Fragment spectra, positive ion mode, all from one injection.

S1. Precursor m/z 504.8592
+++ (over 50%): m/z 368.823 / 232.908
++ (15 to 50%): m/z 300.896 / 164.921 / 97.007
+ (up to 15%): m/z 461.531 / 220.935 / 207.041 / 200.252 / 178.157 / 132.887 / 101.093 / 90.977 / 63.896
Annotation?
Likely inorganic or metal-containing ion. This scan alone may not settle the call. The spectrum may be mixed. Elutes at 33.4 min. Collision energy 27.5.

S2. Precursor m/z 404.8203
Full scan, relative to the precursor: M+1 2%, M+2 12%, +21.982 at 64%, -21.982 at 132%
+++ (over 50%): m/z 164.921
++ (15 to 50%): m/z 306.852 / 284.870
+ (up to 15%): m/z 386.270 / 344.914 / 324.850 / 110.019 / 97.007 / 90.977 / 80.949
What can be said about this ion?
Likely inorganic or metal-containing ion. Elutes at 33.5 min. Collision energy 27.5.

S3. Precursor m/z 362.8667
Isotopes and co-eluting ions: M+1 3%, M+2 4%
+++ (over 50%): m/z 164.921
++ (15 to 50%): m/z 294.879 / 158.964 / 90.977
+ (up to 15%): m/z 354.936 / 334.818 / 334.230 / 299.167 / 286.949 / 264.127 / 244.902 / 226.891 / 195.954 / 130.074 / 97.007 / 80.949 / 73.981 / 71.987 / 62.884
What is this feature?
Likely inorganic or metal-containing ion. Elutes at 33.4 min. Collision energy 27.5.

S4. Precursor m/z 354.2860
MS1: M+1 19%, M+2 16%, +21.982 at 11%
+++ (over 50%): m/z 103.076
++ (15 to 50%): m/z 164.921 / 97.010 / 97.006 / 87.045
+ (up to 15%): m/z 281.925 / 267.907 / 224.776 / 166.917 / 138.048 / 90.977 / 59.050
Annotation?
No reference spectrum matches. No formula scored well. Fragments with one fitting formula: 103.076 C5H11O2+, 87.045 C4H7O2+. Elutes at 33.4 min. Collision energy 27.5.

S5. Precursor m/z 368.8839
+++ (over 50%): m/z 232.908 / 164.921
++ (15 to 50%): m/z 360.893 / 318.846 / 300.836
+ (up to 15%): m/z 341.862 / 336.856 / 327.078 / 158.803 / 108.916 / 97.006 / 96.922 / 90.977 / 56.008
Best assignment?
Likely inorganic or metal-containing ion. The spectrum may be mixed. Elutes at 33.4 min. Collision energy 27.5.

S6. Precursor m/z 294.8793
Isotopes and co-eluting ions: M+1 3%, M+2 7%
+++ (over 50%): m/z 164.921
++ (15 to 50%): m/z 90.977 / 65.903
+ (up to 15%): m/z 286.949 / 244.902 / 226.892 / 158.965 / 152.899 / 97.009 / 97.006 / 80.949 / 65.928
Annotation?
Likely inorganic or metal-containing ion. Elutes at 33.5 min. Collision energy 27.5.

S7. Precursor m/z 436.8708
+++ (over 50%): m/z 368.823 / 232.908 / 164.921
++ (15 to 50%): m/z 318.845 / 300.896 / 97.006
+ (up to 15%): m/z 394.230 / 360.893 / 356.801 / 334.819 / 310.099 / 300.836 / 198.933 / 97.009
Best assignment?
Likely inorganic or metal-containing ion. The spectrum may be mixed. Elutes at 33.4 min. Collision energy 27.5.

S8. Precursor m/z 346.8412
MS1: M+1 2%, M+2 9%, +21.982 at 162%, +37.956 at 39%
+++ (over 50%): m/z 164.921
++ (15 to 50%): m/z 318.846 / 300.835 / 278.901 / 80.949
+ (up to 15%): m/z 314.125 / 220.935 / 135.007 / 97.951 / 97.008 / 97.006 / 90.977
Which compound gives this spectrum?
Likely inorganic or metal-containing ion. Elutes at 33.5 min. Collision energy 27.5.

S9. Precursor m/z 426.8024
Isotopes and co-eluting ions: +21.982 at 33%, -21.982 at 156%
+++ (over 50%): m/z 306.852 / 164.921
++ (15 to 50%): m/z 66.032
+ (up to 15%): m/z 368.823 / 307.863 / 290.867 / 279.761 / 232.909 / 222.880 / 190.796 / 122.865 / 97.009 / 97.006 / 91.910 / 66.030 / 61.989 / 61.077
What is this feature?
Likely inorganic or metal-containing ion. Elutes at 33.5 min. Collision energy 27.5.

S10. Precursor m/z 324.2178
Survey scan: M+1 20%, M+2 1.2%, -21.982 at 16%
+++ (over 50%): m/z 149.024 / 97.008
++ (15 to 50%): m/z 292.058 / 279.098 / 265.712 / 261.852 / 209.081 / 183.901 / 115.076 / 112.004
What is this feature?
Ion formula C18H30NO4+; adduct and structure open. This scan alone may not settle the call. Some main peaks are unassigned, so the spectrum may be mixed. Elutes at 33.5 min. Collision energy 27.5.

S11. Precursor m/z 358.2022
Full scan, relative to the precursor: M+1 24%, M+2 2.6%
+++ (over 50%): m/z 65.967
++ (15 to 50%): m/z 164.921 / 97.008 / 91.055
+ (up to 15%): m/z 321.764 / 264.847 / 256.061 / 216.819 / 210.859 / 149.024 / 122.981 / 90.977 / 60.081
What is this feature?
Best ion formula, uncertain: C21H28NO4+. This scan alone may not settle the call. Some main peaks are unassigned, so the spectrum may be mixed. Elutes at 33.4 min. Collision energy 27.5.

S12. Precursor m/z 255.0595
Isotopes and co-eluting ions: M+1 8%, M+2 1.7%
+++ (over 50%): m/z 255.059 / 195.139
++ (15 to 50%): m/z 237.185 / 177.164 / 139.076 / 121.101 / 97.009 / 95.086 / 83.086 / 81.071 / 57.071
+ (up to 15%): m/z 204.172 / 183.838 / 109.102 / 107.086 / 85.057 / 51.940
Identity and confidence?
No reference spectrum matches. No formula scored well. Elutes at 33.5 min. Collision energy 27.5.

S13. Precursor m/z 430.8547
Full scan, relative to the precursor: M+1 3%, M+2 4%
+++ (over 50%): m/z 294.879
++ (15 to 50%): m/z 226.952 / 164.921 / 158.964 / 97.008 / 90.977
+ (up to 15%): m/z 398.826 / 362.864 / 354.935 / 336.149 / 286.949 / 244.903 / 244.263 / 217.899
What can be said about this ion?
Likely inorganic or metal-containing ion. Elutes at 33.5 min. Collision energy 27.5.

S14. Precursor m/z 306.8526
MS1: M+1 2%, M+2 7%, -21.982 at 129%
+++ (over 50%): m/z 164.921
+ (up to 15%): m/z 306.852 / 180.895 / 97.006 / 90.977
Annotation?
Likely inorganic or metal-containing ion. Elutes at 33.4 min. Collision energy 27.5.

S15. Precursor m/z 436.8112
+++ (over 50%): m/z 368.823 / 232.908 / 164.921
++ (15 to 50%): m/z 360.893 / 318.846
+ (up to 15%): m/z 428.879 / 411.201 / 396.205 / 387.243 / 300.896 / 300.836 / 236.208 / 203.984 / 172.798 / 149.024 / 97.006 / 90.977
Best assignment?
Likely inorganic or metal-containing ion. The spectrum may be mixed. Elutes at 33.4 min. Collision energy 27.5.

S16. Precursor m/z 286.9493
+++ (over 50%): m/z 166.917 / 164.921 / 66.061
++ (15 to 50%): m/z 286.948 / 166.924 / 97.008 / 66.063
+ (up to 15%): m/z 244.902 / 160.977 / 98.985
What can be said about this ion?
Likely inorganic or metal-containing ion. The spectrum may be mixed. Elutes at 33.4 min. Collision energy 27.5.

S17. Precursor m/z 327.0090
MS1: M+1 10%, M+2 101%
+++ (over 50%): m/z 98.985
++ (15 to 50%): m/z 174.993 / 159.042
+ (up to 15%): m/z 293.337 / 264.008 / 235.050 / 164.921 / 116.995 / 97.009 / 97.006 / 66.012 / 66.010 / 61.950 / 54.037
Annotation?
Best ion formula, uncertain: C9H19Cl3O4P+. Elutes at 33.4 min. Collision energy 27.5.

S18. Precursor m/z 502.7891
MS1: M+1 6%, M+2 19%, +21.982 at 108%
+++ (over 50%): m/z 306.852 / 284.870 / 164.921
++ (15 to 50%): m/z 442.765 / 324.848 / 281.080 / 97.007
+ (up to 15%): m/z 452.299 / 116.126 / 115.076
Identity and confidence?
Likely inorganic or metal-containing ion. Elutes at 33.4 min. Collision energy 27.5.

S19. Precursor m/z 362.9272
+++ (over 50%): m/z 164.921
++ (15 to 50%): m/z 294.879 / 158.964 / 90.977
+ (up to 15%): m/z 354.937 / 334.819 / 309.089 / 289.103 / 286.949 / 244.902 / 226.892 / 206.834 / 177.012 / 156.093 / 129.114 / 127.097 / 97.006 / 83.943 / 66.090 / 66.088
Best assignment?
Likely inorganic or metal-containing ion. The spectrum may be mixed. Elutes at 33.5 min. Collision energy 27.5.

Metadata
Source: Homo sapiens
Instrument: Thermo Q Exactive Orbitrap
Study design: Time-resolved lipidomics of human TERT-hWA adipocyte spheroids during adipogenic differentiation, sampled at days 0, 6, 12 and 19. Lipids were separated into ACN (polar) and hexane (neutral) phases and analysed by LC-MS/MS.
Sample metadata: material: Adipocyte spheroids; extract: hexane phase; treatment: adipogenic differentiation cocktail; time: day 6; strain: TERT-hWA; method: hexane phase; reversed phase C18; positive mode
Project: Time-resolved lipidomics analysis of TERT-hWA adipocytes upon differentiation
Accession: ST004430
